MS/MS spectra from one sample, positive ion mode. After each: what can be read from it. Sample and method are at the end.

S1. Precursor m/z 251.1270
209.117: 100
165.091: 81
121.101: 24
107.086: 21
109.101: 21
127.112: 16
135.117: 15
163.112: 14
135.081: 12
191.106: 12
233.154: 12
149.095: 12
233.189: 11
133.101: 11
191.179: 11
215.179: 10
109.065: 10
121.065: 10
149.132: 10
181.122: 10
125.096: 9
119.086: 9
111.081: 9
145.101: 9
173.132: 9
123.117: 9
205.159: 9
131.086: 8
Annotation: Small ions: 173.132 C13H17+, 163.112 C11H15O+, 149.132 C11H17+, 145.101 C11H13+, 135.117 C10H15+, 135.081 C9H11O+, 133.101 C10H13+, 131.086 C10H11+, 127.112 C8H15O+, 125.096 C8H13O+, 123.117 C9H15+, 121.065 C8H9O+, 119.086 C9H11+, 111.081 C7H11O+, 109.101 C8H13+, 109.065 C7H9O+, 107.086 C8H11+. It comes off at 4.5 min.

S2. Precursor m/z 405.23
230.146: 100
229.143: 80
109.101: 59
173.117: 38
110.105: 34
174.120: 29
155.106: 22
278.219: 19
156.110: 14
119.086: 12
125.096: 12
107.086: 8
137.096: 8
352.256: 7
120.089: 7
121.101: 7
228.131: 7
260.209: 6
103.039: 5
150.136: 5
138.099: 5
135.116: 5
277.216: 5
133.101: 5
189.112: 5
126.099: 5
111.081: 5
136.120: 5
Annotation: Small ions: 173.117 C9H17O3+, 155.106 C9H15O2+, 137.096 C9H13O+, 135.116 C10H15+, 125.096 C8H13O+, 119.086 C9H11+, 109.101 C8H13+, 107.086 C8H11+, 103.039 C4H7O3+. It comes off at 4.5 min.

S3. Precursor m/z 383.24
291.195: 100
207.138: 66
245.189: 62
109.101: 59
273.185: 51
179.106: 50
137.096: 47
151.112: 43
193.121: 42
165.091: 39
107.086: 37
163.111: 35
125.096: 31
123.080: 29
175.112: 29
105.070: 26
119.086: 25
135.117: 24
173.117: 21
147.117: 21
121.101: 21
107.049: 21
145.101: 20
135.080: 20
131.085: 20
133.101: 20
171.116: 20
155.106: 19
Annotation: Small ions: 173.117 C9H17O3+, 171.116 C13H15+, 155.106 C9H15O2+, 151.112 C10H15O+, 147.117 C11H15+, 145.101 C11H13+, 137.096 C9H13O+, 135.117 C10H15+, 135.080 C9H11O+, 133.101 C10H13+, 131.085 C10H11+, 125.096 C8H13O+, 123.080 C8H11O+, 119.086 C9H11+, 109.101 C8H13+, 107.086 C8H11+, 107.049 C7H7O+, 105.070 C8H9+. It comes off at 4.5 min.

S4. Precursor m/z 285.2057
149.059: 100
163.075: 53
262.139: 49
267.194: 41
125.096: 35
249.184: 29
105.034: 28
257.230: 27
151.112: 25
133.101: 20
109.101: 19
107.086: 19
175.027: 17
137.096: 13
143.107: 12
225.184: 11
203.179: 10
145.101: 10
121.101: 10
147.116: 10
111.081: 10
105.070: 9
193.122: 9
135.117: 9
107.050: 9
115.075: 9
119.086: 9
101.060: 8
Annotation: Small ions: 151.112 C10H15O+, 143.107 C8H15O2+, 137.096 C9H13O+, 135.117 C10H15+, 125.096 C8H13O+, 115.075 C6H11O2+, 111.081 C7H11O+, 109.101 C8H13+, 107.086 C8H11+, 101.060 C5H9O2+. It comes off at 4.5 min.

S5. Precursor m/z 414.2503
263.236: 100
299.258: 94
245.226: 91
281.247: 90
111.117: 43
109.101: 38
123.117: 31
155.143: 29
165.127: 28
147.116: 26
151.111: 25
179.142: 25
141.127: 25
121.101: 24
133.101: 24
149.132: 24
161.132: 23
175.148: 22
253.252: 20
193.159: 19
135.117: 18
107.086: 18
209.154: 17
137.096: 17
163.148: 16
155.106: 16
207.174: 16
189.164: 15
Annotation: Small ions: 165.127 C11H17O+, 163.148 C12H19+, 161.132 C12H17+, 155.143 C10H19O+, 155.106 C9H15O2+, 151.111 C10H15O+, 149.132 C11H17+, 147.116 C11H15+, 141.127 C9H17O+, 137.096 C9H13O+, 135.117 C10H15+, 133.101 C10H13+, 123.117 C9H15+, 111.117 C8H15+, 109.101 C8H13+, 107.086 C8H11+. It comes off at 4.6 min.

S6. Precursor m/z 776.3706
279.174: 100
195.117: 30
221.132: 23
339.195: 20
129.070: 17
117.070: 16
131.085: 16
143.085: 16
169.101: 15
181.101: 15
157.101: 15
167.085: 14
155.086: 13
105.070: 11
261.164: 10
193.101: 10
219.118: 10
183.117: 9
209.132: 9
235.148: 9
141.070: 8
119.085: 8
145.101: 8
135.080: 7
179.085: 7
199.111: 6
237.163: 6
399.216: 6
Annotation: Small ions: 169.101 C13H13+, 157.101 C12H13+, 155.086 C12H11+, 145.101 C11H13+, 143.085 C11H11+, 141.070 C11H9+, 135.080 C9H11O+, 131.085 C10H11+, 129.070 C10H9+, 119.085 C9H11+, 117.070 C9H9+, 105.070 C8H9+. It comes off at 4.6 min.

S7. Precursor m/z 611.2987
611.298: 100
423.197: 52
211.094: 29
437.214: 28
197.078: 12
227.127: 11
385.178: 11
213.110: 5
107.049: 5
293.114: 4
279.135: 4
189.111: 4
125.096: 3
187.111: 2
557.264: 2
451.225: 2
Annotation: Small ions: 125.096 C8H13O+, 107.049 C7H7O+. It comes off at 4.7 min.

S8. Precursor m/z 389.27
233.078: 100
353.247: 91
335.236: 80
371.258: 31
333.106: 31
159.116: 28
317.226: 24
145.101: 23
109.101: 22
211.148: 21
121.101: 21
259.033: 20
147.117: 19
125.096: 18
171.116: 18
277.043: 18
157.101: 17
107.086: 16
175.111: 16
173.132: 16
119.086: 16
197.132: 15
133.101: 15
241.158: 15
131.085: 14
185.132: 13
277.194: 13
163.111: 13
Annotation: Small ions: 173.132 C13H17+, 171.116 C13H15+, 163.111 C11H15O+, 159.116 C12H15+, 157.101 C12H13+, 147.117 C11H15+, 145.101 C11H13+, 133.101 C10H13+, 131.085 C10H11+, 125.096 C8H13O+, 119.086 C9H11+, 109.101 C8H13+, 107.086 C8H11+. It comes off at 4.7 min.

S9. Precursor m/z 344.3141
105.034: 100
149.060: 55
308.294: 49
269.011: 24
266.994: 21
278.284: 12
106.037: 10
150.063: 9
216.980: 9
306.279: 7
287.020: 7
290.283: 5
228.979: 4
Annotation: Unassigned. It comes off at 4.8 min.

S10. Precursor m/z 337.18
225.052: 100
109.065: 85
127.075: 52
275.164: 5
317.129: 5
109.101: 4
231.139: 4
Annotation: Small ions: 127.075 C7H11O2+, 109.065 C7H9O+. It comes off at 5.2 min.

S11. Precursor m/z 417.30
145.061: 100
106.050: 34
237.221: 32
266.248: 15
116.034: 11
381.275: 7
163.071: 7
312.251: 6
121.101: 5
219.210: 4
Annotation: Small ions: 145.061 C5H9N2O3+, 116.034 C4H6NO3+, 106.050 C3H8NO3+. It comes off at 5.2 min.

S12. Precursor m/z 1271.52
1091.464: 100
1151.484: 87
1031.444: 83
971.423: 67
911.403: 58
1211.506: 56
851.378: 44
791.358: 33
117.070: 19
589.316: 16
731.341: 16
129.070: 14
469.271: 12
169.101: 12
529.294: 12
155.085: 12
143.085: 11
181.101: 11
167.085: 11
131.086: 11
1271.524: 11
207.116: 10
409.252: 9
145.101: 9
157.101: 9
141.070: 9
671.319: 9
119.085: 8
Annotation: Small ions: 169.101 C13H13+, 157.101 C12H13+, 155.085 C12H11+, 145.101 C11H13+, 143.085 C11H11+, 141.070 C11H9+, 131.086 C10H11+, 129.070 C10H9+, 119.085 C9H11+, 117.070 C9H9+. It comes off at 5.2 min.

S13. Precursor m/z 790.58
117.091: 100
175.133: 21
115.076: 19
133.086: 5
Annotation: Small ions: 117.091 C6H13O2+, 115.076 C6H11O2+. It comes off at 5.2 min.

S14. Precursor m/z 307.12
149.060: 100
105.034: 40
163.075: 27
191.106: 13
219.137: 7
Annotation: Unassigned. It comes off at 5.3 min.

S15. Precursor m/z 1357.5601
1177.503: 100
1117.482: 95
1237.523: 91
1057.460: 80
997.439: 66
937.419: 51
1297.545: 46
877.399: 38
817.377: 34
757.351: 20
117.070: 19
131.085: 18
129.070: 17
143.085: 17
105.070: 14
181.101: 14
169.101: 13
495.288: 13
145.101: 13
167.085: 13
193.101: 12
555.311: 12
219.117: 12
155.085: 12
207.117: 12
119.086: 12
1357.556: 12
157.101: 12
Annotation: Small ions: 169.101 C13H13+, 157.101 C12H13+, 155.085 C12H11+, 145.101 C11H13+, 143.085 C11H11+, 131.085 C10H11+, 129.070 C10H9+, 119.086 C9H11+, 117.070 C9H9+, 105.070 C8H9+. It comes off at 5.3 min.

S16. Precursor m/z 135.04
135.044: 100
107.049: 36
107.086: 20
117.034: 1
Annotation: No confident match or formula. It comes off at 5.5 min.

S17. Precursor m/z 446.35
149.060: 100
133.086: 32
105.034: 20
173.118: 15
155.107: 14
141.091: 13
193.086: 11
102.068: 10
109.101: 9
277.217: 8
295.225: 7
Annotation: Small ions: 173.118 C9H17O3+, 155.107 C9H15O2+, 141.091 C8H13O2+, 133.086 C6H13O3+, 109.101 C8H13+. Commonly read as 133.086 (polyethylene glycol unit), though other structures fit. It comes off at 5.6 min.

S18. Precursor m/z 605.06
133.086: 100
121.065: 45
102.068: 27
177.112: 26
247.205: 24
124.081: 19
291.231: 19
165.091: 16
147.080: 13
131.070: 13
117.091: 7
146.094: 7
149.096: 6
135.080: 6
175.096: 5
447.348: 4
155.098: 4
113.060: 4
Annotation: Small ions: 149.096 C10H13O+, 135.080 C9H11O+, 133.086 C6H13O3+, 131.070 C6H11O3+, 121.065 C8H9O+, 117.091 C6H13O2+. Commonly read as 133.086 (polyethylene glycol unit), though other structures fit. It comes off at 5.6 min.

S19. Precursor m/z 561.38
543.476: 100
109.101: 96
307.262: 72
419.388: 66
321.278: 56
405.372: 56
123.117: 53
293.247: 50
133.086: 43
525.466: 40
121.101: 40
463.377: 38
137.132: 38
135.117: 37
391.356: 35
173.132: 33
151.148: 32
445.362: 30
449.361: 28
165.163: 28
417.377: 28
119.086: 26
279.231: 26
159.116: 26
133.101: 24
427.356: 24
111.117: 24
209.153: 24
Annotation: Small ions: 173.132 C13H17+, 165.163 C12H21+, 159.116 C12H15+, 151.148 C11H19+, 137.132 C10H17+, 135.117 C10H15+, 133.101 C10H13+, 133.086 C6H13O3+, 123.117 C9H15+, 119.086 C9H11+, 111.117 C8H15+, 109.101 C8H13+. Commonly read as 133.086 (polyethylene glycol unit), though other structures fit. It comes off at 5.6 min.

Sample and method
The study covers: Homo sapiens, Felis catus
MS platform: qExactive
Preparation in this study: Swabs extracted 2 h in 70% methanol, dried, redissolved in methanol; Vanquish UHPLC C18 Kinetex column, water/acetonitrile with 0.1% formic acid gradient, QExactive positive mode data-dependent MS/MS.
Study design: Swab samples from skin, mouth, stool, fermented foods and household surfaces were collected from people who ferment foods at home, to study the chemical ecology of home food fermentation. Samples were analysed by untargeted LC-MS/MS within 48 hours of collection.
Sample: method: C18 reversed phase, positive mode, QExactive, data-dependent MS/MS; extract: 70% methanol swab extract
Data set: Fermentation Festival Samples GNPS
Keywords: Fermentation
